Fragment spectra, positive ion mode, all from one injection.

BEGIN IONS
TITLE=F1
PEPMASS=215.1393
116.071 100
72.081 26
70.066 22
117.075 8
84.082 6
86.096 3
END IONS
[M+H]+ of C10H18N2O3; probably Valylproline, CC(C)C(N)C(=O)N1CCCC1C(=O)O or a near isomer. Class: Carboxylic acids and derivatives. Retention 26 s.
Candidates for C10H18N2O3 [M+H]+, with the chance of each: Valylproline, CC(C)C(N)C(=O)N1CCCC1C(=O)O 0.77; other 0.23

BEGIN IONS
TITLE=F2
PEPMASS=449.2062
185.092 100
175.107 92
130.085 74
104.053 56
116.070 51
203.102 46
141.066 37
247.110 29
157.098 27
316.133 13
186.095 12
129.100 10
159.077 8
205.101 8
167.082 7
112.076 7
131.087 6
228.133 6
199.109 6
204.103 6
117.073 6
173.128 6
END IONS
[M+H]+ of C18H32N4O7S; a weak lead is CSCCC(NC(=O)C(NC(=O)C(N)C(C)O)C(C)O)C(=O)N1CCCC1C(=O)O or something close to it. Class: Carboxylic acids and derivatives. Retention 121 s.
Candidates for C18H32N4O7S [M+H]+, with the chance of each: CSCCC(NC(=O)C(NC(=O)C(N)C(C)O)C(C)O)C(=O)N1CCCC1C(=O)O 0.59; other 0.41

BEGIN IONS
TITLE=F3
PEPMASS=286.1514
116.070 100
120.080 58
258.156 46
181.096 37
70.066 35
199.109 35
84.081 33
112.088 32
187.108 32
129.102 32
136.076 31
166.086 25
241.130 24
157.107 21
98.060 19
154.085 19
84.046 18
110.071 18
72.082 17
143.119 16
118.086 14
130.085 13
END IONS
Precursor loses CO to 258.156, CH3NO to 241.130. Best ion formula, uncertain: C11H20N5O4+. Class: Carboxylic acids and derivatives. A better scan would help confirm this. Retention 29 s.
Candidates for C11H19N5O4 [M+H]+, with the chance of each: cyclo(L-arginyl-glutamyl), N=C(N)NCCCC1NC(=O)C(CCC(=O)O)NC1=O 0.21; other 0.79

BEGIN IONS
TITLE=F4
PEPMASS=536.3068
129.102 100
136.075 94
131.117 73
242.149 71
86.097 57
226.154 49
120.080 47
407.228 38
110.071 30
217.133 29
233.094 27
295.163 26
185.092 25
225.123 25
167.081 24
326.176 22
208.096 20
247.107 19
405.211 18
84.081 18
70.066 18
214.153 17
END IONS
Likely formula C26H41N5O7 ([M+H]+, ion C26H42N5O7+). Class: Polypeptides. A better scan would help confirm this. Retention 200 s.

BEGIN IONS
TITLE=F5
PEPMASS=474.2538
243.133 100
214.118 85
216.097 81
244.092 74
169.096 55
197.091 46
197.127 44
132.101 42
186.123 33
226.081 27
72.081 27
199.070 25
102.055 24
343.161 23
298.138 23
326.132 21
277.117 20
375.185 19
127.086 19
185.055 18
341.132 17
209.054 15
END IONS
Likely formula C20H35N5O8 ([M+H]+, ion C20H36N5O8+). A better scan would help confirm this. Retention 136 s.
Candidates for C20H35N5O8 [M+H]+, with the chance of each: CC(C)CC(NC(=O)C(CCC(=O)O)NC(=O)C(CC(N)=O)NC(=O)C(N)C(C)C)C(=O)O (in silico) 0.10; CCC(C)C(NC(=O)C(CCC(=O)O)NC(=O)C(CC(N)=O)NC(=O)C(N)C(C)C)C(=O)O (in silico) 0.04; other 0.86

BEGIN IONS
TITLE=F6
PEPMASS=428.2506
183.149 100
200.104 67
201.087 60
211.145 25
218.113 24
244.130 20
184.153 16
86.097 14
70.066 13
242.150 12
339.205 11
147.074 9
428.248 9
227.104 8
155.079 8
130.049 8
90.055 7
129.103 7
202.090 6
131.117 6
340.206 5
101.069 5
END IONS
[M+H]+ of C19H33N5O6; a weak lead is CC(C)CC(NC(=O)C1CCCN1)C(=O)NC(CCC(N)=O)C(=O)NC(C)C(=O)O or something close to it. Class: Polypeptides. Retention 62 s.
Candidates for C19H33N5O6 [M+H]+, with the chance of each: CC(C)CC(NC(=O)C1CCCN1)C(=O)NC(CCC(N)=O)C(=O)NC(C)C(=O)O 0.32; CCC(C)C(NC(=O)C1CCCN1)C(=O)NC(CCC(N)=O)C(=O)NC(C)C(=O)O 0.25; other 0.43

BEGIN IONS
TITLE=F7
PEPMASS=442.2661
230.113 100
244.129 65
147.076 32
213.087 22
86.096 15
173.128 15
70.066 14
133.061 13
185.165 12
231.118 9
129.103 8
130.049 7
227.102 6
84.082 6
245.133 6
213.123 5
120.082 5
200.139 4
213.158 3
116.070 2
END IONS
Likely formula C20H35N5O6 ([M+H]+, ion C20H36N5O6+). Retention 60 s.
Candidates for C20H35N5O6 [M+H]+, with the chance of each: CCC(C)C(N)C(=O)NC(C(=O)N1CCCC1C(=O)NC(CC(N)=O)C(=O)O)C(C)C (in silico) 0.06; CC(C)CC(N)C(=O)NC(C(=O)N1CCCC1C(=O)NC(CC(N)=O)C(=O)O)C(C)C (in silico) 0.04; other 0.90

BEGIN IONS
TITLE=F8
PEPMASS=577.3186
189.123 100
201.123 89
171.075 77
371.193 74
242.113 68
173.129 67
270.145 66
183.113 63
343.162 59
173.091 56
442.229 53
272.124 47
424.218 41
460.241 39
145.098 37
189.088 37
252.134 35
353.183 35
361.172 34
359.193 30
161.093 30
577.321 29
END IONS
[M+H]+ of C24H44N6O10; probably CC(NC(=O)C(NC(=O)C(CO)NC(=O)C(NC(=O)C(N)C(C)C)C(C)O)C(C)O)C(=O)NC(C(=O)O)C(C)C or a near isomer. Class: Carboxylic acids and derivatives. Retention 77 s.
Candidates for C24H44N6O10 [M+H]+, with the chance of each: CC(NC(=O)C(NC(=O)C(CO)NC(=O)C(NC(=O)C(N)C(C)C)C(C)O)C(C)O)C(=O)NC(C(=O)O)C(C)C 0.71; other 0.29

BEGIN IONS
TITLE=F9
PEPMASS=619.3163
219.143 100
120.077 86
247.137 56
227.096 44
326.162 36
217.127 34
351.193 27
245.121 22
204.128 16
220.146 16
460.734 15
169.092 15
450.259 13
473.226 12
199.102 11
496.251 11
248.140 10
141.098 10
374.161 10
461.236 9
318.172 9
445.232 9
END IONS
Best ion formula, uncertain: C33H43N6O6+. Retention 240 s.

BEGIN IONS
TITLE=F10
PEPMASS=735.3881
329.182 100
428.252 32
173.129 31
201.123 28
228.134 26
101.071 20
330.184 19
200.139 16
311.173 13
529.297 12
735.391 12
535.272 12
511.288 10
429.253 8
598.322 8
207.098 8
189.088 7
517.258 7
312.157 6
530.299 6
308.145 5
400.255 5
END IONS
Best ion formula, uncertain: C30H55N8O13+. Retention 111 s.

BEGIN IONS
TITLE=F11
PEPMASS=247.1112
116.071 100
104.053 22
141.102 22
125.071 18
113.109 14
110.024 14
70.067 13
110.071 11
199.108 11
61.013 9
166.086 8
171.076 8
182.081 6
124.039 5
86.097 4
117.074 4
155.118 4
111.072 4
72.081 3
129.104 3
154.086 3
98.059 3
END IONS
Precursor loses CH4S to 199.108. [M+H]+ of C10H18N2O3S; probably Methionylproline, CSCCC(N)C(=O)N1CCCC1C(=O)O or a near isomer. Class: Carboxylic acids and derivatives. Retention 38 s.
Candidates for C10H18N2O3S [M+H]+, with the chance of each: Methionylproline, CSCCC(N)C(=O)N1CCCC1C(=O)O 0.75; other 0.25

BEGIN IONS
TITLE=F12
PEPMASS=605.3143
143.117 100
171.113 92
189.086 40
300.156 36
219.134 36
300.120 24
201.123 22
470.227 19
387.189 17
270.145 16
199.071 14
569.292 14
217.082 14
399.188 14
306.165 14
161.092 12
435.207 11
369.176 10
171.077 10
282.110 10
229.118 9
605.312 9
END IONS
Precursor loses 2 H2O to 569.292. Likely formula C25H44N6O11 ([M+H]+, ion C25H45N6O11+). Retention 92 s.

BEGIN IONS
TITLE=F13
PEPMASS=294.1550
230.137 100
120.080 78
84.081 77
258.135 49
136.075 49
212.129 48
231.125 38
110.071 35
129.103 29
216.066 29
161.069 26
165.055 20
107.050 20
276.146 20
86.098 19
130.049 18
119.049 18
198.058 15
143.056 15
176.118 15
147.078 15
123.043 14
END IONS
Precursor loses H2O to 276.146, 2 H2O to 258.135. [M+H]+ of C12H23NO7; a weak lead is CC(C)CC(NC(C=O)C(O)C(O)C(O)CO)C(=O)O or something close to it. Retention 24 s.
Candidates for C12H23NO7 [M+H]+, with the chance of each: CC(C)CC(NC(C=O)C(O)C(O)C(O)CO)C(=O)O 0.38; CCC(C)C(NC(C=O)C(O)C(O)C(O)CO)C(=O)O (in silico) 0.05; other 0.57

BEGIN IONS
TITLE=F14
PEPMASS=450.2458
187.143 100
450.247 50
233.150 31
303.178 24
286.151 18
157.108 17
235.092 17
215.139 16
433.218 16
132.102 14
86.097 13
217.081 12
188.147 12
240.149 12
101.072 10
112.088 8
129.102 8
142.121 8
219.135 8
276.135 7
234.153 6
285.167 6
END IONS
Precursor loses NH3 to 433.218. [M+H]+ of C20H31N7O5; probably Arg-Gln-Phe, NC(=O)CCC(NC(=O)C(N)CCCN=C(N)N)C(=O)NC(Cc1ccccc1)C(=O)O or a near isomer. Class: Polypeptides. A better scan would help confirm this. Retention 36 s.
Candidates for C20H31N7O5 [M+H]+, with the chance of each: Arg-Gln-Phe, NC(=O)CCC(NC(=O)C(N)CCCN=C(N)N)C(=O)NC(Cc1ccccc1)C(=O)O 0.70; other 0.30

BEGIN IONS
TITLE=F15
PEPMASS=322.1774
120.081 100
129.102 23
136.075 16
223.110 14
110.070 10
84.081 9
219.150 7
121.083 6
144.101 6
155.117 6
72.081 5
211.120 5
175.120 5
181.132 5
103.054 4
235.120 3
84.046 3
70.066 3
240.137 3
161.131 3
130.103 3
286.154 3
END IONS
Likely formula C16H23N3O4 ([M+H]+, ion C16H24N3O4+). Retention 90 s.
Candidates for C16H23N3O4 [M+H]+, with the chance of each: Val-Phe-Gly, CC(C)C(N)C(=O)NC(Cc1ccccc1)C(=O)NCC(=O)O 0.23; Val-Gly-Phe, CC(C)C(N)C(=O)NCC(=O)NC(Cc1ccccc1)C(=O)O 0.12; Phe-Gly-Val, CC(C)C(NC(=O)CNC(=O)C(N)Cc1ccccc1)C(=O)O 0.08; Phe-Val-Gly, CC(C)C(NC(=O)C(N)Cc1ccccc1)C(=O)NCC(=O)O 0.04; other 0.53

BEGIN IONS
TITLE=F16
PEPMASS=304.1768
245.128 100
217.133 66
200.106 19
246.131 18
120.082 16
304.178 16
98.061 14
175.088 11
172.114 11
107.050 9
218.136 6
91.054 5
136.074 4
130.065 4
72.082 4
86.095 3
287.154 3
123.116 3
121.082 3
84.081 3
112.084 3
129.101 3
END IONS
[M+H]+ of C15H21N5O2; probably N=C(N)NCCCC1NC(=O)C(Cc2ccccc2)NC1=O or a near isomer. Class: Carboxylic acids and derivatives. Retention 53 s.
Candidates for C15H21N5O2 [M+H]+, with the chance of each: N=C(N)NCCCC1NC(=O)C(Cc2ccccc2)NC1=O 0.74; other 0.26

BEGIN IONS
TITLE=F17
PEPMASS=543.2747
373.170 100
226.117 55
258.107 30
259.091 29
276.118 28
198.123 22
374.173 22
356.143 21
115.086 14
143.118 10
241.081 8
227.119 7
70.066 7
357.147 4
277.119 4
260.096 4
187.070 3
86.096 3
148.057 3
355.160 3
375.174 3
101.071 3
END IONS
Likely formula C23H38N6O9 ([M+H]+, ion C23H39N6O9+). Retention 136 s.

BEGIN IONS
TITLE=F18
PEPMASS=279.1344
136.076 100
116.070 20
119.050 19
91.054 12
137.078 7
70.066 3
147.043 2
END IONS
[M+H]+ of C14H18N2O4; probably tyrosyl-proline, NC(Cc1ccc(O)cc1)C(=O)N1CCCC1C(=O)O or a near isomer. Class: Carboxylic acids and derivatives. Retention 40 s.
Candidates for C14H18N2O4 [M+H]+, with the chance of each: tyrosyl-proline, NC(Cc1ccc(O)cc1)C(=O)N1CCCC1C(=O)O 0.78; other 0.22

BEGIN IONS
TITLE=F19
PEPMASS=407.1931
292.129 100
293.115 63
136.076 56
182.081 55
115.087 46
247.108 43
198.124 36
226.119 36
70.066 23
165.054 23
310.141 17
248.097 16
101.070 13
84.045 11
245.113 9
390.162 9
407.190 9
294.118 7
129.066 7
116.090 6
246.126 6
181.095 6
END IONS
[M+H]+ of C19H26N4O6; probably Pro-Gln-Tyr, NC(=O)CCC(NC(=O)C1CCCN1)C(=O)NC(Cc1ccc(O)cc1)C(=O)O or a near isomer. Class: Polypeptides. Retention 41 s.
Candidates for C19H26N4O6 [M+H]+, with the chance of each: Pro-Gln-Tyr, NC(=O)CCC(NC(=O)C1CCCN1)C(=O)NC(Cc1ccc(O)cc1)C(=O)O 0.79; other 0.21

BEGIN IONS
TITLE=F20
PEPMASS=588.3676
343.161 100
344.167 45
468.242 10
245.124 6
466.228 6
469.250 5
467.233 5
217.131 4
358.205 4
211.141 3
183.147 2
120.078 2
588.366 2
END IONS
Likely formula C31H49N5O6 ([M+H]+, ion C31H50N5O6+). A better scan would help confirm this. Retention 246 s.

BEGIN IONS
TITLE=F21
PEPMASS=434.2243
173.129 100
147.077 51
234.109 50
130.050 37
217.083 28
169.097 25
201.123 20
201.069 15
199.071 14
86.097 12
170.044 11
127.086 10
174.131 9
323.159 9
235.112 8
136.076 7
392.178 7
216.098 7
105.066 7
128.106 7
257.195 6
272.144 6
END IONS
Likely formula C17H31N5O8 ([M+H]+, ion C17H32N5O8+). Class: Polypeptides. A better scan would help confirm this. Retention 25 s.
Candidates for C17H31N5O8 [M+H]+, with the chance of each: CCC(C)C(NC(=O)C(N)CO)C(=O)NC(CO)C(=O)NC(CCC(N)=O)C(=O)O (in silico) 0.06; CC(C)CC(NC(=O)C(N)CO)C(=O)NC(CO)C(=O)NC(CCC(N)=O)C(=O)O (in silico) 0.05; other 0.89

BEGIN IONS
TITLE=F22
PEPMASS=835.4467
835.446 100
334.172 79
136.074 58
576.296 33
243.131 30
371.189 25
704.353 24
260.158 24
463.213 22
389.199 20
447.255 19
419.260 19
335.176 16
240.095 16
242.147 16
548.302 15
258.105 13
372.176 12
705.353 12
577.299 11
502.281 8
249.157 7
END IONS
Likely formula C39H62N8O12 ([M+H]+, ion C39H63N8O12+). A better scan would help confirm this. Retention 223 s.

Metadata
Source: Mus musculus
Acquired on: impact
Sample: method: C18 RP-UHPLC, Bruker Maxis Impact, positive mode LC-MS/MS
